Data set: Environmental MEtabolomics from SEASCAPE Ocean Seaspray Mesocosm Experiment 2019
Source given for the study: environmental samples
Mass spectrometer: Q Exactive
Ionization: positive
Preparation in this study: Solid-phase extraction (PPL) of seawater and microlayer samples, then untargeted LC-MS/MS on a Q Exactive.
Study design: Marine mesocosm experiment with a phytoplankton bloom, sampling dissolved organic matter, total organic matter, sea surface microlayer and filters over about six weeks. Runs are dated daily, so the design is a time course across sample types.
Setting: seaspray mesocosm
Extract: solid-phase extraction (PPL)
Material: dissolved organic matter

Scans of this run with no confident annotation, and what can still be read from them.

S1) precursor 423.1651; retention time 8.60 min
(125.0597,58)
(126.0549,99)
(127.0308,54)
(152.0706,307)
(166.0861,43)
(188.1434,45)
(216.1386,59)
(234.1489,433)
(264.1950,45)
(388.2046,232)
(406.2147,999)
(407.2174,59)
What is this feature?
Small ions: 152.0706 C8H10NO2+, 126.0549 C6H8NO2+, 125.0597 C7H9O2+.

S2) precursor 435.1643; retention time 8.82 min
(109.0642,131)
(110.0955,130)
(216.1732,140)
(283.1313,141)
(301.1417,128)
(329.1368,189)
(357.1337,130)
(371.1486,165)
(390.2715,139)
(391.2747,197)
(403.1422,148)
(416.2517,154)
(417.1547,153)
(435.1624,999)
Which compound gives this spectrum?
Composition C22H27O9+; not identified further.
Peaks:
  m/z 109.0642 C7H9O+
  m/z 283.1313 C18H19O3+ (C4H8O6 lost)
  m/z 301.1417 C18H21O4+ (C4H6O5 lost)
  m/z 329.1368 C19H21O5+ (C3H6O4 lost)
  m/z 357.1337 C20H21O6+ (C2H6O3 lost)
  m/z 371.1486 C21H23O6+ (CH2O2 + H2O lost)
  m/z 417.1547 C22H25O8+ (H2O lost)
  m/z 435.1624 precursor

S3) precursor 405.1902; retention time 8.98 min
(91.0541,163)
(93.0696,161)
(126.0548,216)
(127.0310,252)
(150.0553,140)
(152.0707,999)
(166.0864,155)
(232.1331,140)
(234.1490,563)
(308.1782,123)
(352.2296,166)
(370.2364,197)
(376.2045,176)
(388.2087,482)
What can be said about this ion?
Small ions: 166.0864 C9H12NO2+, 152.0707 C8H10NO2+, 126.0548 C6H8NO2+, 93.0696 C7H9+, 91.0541 C7H7+.

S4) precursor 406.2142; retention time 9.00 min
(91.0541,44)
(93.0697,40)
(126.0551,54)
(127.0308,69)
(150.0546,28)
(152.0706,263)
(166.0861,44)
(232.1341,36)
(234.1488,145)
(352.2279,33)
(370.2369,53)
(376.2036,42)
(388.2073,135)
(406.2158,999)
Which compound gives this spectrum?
Losses from the precursor: CH2O to 376.2036, HCl to 370.2369. Small ions: 152.0706 C8H10NO2+, 126.0551 C6H8NO2+, 93.0697 C7H9+, 91.0541 C7H7+.

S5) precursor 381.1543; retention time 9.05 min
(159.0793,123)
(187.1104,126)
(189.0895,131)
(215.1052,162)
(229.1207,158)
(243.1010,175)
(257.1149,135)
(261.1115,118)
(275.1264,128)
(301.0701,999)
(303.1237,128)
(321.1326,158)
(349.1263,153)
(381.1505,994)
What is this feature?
Losses from the precursor: C2H4O2 to 321.1326.

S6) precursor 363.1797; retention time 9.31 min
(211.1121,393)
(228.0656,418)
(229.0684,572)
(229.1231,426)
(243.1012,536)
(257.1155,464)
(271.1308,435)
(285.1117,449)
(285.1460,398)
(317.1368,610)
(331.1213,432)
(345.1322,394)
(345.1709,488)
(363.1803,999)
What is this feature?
Ion C20H27O6+, likely [M+H]+ of C20H26O6; structure open.
Peaks:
  m/z 211.1121 C15H15O+ (C5H12O5 lost)
  m/z 243.1012 C15H15O3+ (C5H12O3 lost)
  m/z 285.1117 C17H17O4+ (C3H10O2 lost)
  m/z 317.1368 C18H21O5+ (C2H6O lost)
  m/z 363.1803 precursor

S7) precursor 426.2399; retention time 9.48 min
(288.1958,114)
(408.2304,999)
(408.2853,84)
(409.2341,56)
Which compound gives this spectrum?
Tentatively CC(=CCC1CCCC2(CCCC2C(C)C=CC(O)C=C(Cl)CCO)N1)C(=O)O (C23H36ClNO4, [M+H]+).
Peaks:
  m/z 288.1958 C18H26NO2+ (C5H11ClO2 lost)
  m/z 408.2304 C23H35ClNO3+ (H2O lost)
Structure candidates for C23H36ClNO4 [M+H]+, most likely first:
  0.51 CC(=CCC1CCCC2(CCCC2C(C)C=CC(O)C=C(Cl)CCO)N1)C(=O)O
  0.49 other

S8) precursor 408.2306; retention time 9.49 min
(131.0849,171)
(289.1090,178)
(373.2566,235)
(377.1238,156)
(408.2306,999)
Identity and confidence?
Tentative composition C23H35ClNO3+. This ion alone may not settle the call.

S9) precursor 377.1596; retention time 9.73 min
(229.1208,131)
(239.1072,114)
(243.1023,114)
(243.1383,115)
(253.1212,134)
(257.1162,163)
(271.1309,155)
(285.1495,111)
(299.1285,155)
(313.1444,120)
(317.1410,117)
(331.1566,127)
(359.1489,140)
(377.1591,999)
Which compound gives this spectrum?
Ion C20H25O7+, likely [M+H]+ of C20H24O7; structure open.
Peaks:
  m/z 239.1072 C16H15O2+ (C4H10O5 lost)
  m/z 243.1023 C15H15O3+ (C5H10O4 lost)
  m/z 243.1383 C16H19O2+ (C4H6O5 lost)
  m/z 253.1212 C17H17O2+ (C3H8O5 lost)
  m/z 257.1162 C16H17O3+ (C4H8O4 lost)
  m/z 299.1285 C18H19O4+ (C2H6O3 lost)
  m/z 313.1444 C19H21O4+ (CH2O2 + H2O lost)
  m/z 359.1489 C20H23O6+ (H2O lost)
  m/z 377.1591 precursor
Structure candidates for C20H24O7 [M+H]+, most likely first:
  0.05 COC(=O)C1C2C3(C)C(=O)CC(O)C2(OC3=O)C2CCC3(C)CC12CC3=O
  0.04 CC1C(=O)OC2CC34C5CC(C(C)(C)C)C36CC(=O)OC6OC4(C(=O)O5)C21
  0.03 CC1C(=O)OC2CC34C5CC(C(C)(C)C)C36C=COC6OC4(C(=O)O5)C21O
  0.88 other

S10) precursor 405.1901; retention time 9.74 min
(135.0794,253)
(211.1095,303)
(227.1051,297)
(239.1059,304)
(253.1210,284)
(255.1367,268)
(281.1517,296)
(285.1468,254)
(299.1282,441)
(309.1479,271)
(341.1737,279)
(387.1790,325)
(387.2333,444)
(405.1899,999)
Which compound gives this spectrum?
Ion C22H29O7+, likely [M+H]+ of C22H28O7; structure open.

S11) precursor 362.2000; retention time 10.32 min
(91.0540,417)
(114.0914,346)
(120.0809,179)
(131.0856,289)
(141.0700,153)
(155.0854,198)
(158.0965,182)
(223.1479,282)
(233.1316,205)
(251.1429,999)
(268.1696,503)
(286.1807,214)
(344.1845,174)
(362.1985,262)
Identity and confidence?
Small ions: 158.0965 C11H12N+, 155.0854 C12H11+, 141.0700 C11H9+, 131.0856 C10H11+, 120.0809 C8H10N+, 114.0914 C6H12NO+, 91.0540 C7H7+.

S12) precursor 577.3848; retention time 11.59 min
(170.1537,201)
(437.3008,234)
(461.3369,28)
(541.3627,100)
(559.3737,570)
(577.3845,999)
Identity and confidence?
Tentative composition C32H53N2O7+.
Peaks:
  m/z 170.1537 C10H20NO+
  m/z 437.3008 C24H41N2O5+ (C8H12O2 lost)
  m/z 461.3369 C27H45N2O4+ (C5H8O3 lost)
  m/z 541.3627 C32H49N2O5+ (2 H2O lost)
  m/z 559.3737 C32H51N2O6+ (H2O lost)
  m/z 577.3845 precursor

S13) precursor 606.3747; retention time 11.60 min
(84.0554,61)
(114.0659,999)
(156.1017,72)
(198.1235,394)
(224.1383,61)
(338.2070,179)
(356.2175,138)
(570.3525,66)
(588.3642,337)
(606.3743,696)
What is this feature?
Tentative composition C32H52N3O8+.
Peaks:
  m/z 84.0554 C3H6N3+
  m/z 114.0659 C4H8N3O+
  m/z 156.1017 C8H14NO2+
  m/z 198.1235 C9H16N3O2+
  m/z 224.1383 C11H18N3O2+
  m/z 338.2070 C17H28N3O4+
  m/z 356.2175 C17H30N3O5+
  m/z 570.3525 C32H48N3O6+ (2 H2O lost)
  m/z 588.3642 C32H50N3O7+ (H2O lost)
  m/z 606.3743 precursor

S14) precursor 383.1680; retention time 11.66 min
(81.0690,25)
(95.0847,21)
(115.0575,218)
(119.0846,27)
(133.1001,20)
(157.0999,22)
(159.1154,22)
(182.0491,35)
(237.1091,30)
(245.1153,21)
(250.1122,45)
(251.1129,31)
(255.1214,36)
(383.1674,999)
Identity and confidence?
Composition C17H28NaO8+; not identified further. This ion alone may not settle the call.

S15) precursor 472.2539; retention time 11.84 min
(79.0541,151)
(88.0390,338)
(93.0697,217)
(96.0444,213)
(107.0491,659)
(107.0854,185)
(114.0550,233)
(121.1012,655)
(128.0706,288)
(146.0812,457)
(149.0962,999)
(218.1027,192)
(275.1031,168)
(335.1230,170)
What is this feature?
Tentative composition C23H38NO9+.
Peaks:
  m/z 79.0541 C6H7+
  m/z 88.0390 C3H6NO2+
  m/z 93.0697 C7H9+
  m/z 96.0444 C5H6NO+
  m/z 107.0491 C7H7O+
  m/z 107.0854 C8H11+
  m/z 114.0550 C5H8NO2+
  m/z 121.1012 C9H13+
  m/z 128.0706 C6H10NO2+
  m/z 146.0812 C6H12NO3+
  m/z 149.0962 C10H13O+
  m/z 218.1027 C9H16NO5+

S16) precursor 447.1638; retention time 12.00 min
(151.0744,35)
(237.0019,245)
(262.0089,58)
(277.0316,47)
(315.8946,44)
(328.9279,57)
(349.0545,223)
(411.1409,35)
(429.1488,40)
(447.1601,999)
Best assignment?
Ranked ion formulas (unconfirmed): C22H24N4NaO5+ (score 0.08, explains 73%).

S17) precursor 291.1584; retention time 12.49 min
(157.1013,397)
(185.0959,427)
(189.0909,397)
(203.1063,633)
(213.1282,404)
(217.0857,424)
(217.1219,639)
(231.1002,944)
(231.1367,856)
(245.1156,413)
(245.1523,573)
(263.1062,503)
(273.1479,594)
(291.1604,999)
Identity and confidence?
Composition C17H23O4+; not identified further.
Peaks:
  m/z 157.1013 C12H13+ (C5H10O4 lost)
  m/z 185.0959 C13H13O+ (C4H10O3 lost)
  m/z 189.0909 C12H13O2+ (C5H10O2 lost)
  m/z 203.1063 C13H15O2+ (C4H8O2 lost)
  m/z 217.0857 C13H13O3+ (C4H10O lost)
  m/z 217.1219 C14H17O2+ (C3H6O2 lost)
  m/z 231.1367 C15H19O2+ (C2H4O2 lost)
  m/z 245.1523 C16H21O2+ (CH2O2 lost)
  m/z 273.1479 C17H21O3+ (H2O lost)
  m/z 291.1604 precursor

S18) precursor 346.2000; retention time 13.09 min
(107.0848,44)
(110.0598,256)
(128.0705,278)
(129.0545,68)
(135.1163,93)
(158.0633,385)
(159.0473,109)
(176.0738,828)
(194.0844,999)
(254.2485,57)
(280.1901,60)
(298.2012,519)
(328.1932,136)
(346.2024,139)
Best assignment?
Small ions: 135.1163 C10H15+, 129.0545 C6H9O3+, 128.0705 C6H10NO2+, 110.0598 C6H8NO+.

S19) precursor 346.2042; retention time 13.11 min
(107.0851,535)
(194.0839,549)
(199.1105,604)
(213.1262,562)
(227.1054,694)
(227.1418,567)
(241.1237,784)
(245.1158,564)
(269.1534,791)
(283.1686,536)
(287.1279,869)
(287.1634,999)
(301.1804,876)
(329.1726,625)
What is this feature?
Tentative composition C17H32NO4S+. A better scan would help confirm this.

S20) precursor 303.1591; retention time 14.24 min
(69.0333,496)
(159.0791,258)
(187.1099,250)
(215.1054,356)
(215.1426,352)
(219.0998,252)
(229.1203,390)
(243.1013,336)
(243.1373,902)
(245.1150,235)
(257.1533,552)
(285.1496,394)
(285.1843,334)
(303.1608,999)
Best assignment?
Composition C18H23O4+; not identified further. A better scan would help confirm this.

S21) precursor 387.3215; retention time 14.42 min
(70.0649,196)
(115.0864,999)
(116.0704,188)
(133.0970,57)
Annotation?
[M+H]+ of C21H42N2O4; a weak lead is 3-hydroxyhexadecanoyl ornithine, CCCCCCCCCCCCCC(O)CC(=O)NC(CCCN)C(=O)O or something close to it. Likely class: Carboxylic acids and derivatives.
Peaks:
  m/z 70.0649 C4H8N+
  m/z 115.0864 C5H11N2O+
  m/z 116.0704 C5H10NO2+
  m/z 133.0970 C5H13N2O2+
Structure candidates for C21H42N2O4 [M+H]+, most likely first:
  0.56 3-hydroxyhexadecanoyl ornithine, CCCCCCCCCCCCCC(O)CC(=O)NC(CCCN)C(=O)O
  0.44 other

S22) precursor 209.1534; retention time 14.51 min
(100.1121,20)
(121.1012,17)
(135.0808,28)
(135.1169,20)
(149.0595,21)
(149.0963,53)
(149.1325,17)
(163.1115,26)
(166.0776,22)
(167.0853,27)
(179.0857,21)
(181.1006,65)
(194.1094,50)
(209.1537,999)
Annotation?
Composition C13H21O2+; not identified further.

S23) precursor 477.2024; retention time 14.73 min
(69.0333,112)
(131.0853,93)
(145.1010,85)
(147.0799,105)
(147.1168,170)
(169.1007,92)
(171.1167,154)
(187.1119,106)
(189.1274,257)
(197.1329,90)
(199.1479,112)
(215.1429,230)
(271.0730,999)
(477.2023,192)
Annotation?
Ranked ion formulas (unconfirmed): C30H30NaO4+ (score 0.11, explains 96%). Small ions: 171.1167 C13H15+, 169.1007 C13H13+, 147.1168 C11H15+, 145.1010 C11H13+, 131.0853 C10H11+, 69.0333 C4H5O+.

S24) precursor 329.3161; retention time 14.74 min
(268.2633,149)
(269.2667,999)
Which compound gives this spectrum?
Tentative composition C19H41N2O2+. Much of the strong signal is not assigned to this ion.

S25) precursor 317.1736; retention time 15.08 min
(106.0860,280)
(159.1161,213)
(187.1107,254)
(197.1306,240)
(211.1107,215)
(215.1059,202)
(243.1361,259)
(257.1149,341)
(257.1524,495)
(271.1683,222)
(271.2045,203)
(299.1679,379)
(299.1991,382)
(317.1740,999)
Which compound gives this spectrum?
Tentative composition C19H25O4+.
Peaks:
  m/z 159.1161 C12H15+ (C7H10O4 lost)
  m/z 187.1107 C13H15O+ (C6H10O3 lost)
  m/z 211.1107 C15H15O+ (C4H10O3 lost)
  m/z 215.1059 C14H15O2+ (C5H10O2 lost)
  m/z 257.1524 C17H21O2+ (C2H4O2 lost)
  m/z 271.1683 C18H23O2+ (CH2O2 lost)
  m/z 317.1740 precursor

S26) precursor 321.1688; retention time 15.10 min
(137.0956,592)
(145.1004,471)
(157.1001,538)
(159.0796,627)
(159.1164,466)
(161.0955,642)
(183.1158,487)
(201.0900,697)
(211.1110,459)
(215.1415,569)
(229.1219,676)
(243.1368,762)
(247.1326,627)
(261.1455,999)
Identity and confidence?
Ion C18H25O5+, likely [M+H]+ of C18H24O5; structure open.
Peaks:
  m/z 137.0956 C9H13O+ (C9H12O4 lost)
  m/z 145.1004 C11H13+ (C7H12O5 lost)
  m/z 157.1001 C12H13+ (C6H12O5 lost)
  m/z 159.0796 C11H11O+ (C7H14O4 lost)
  m/z 159.1164 C12H15+ (C6H10O5 lost)
  m/z 161.0955 C11H13O+ (C7H12O4 lost)
  m/z 183.1158 C14H15+ (C4H10O5 lost)
  m/z 201.0900 C13H13O2+ (C5H12O3 lost)
  m/z 211.1110 C15H15O+ (C3H10O4 lost)
  m/z 229.1219 C15H17O2+ (C3H8O3 lost)
  m/z 243.1368 C16H19O2+ (C2H6O3 lost)
  m/z 247.1326 C15H19O3+ (C3H6O2 lost)

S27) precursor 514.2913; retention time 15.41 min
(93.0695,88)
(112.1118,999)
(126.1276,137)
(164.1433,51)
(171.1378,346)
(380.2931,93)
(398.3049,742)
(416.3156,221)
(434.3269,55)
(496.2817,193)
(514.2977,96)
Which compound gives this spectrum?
A weak lead: LPC 18:5, C26H44NO7P, [M+H]+. A better scan would help confirm this.
Peaks:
  m/z 93.0695 C7H9+
  m/z 112.1118 C7H14N+
  m/z 126.1276 C8H16N+
  m/z 164.1433 C11H18N+
  m/z 171.1378 C10H19O2+
  m/z 416.3156 C26H42NO3+ (H3PO4 lost)
  m/z 434.3269 C26H44NO4+ (HPO3 lost)
  m/z 496.2817 C26H43NO6P+ (H2O lost)
  m/z 514.2977 precursor

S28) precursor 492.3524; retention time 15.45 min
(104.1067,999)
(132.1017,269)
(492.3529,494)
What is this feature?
Tentative composition C25H50NO8+.
Peaks:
  m/z 104.1067 C5H14NO+
  m/z 132.1017 C6H14NO2+
  m/z 492.3529 precursor

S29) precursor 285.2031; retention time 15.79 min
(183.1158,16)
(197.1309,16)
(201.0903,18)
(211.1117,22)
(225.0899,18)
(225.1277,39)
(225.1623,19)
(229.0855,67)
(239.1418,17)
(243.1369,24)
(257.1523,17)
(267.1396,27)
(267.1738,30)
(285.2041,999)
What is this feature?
No confident match or formula.
